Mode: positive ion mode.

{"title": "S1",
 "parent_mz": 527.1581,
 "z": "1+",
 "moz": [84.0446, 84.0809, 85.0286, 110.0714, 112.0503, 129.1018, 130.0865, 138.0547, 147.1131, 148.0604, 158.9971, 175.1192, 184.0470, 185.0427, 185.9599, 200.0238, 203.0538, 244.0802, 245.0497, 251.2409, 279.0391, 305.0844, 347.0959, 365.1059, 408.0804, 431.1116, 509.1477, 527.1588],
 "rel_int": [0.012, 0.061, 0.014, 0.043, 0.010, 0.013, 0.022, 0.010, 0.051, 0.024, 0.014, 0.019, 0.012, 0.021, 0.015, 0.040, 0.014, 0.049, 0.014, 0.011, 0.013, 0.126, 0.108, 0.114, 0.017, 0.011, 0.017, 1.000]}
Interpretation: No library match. No confident formula. Mass differences fit H2O to 509.1477, C6H10O5 to 365.1059, C6H12O6 to 347.0959, C12H20O10 to 203.0538. Low-mass fragments fit 147.1131 C6H15N2O2+, 130.0865 C6H12NO2+, 112.0503 C4H6N3O+, 110.0714 C5H8N3+, 85.0286 C4H5O2+, 84.0809 C5H10N+, 84.0446 C4H6NO+. Possible markers: 110.0714 (histidine immonium), 84.0809 (lysine or pipecolate immonium). Retention time: 18 s.
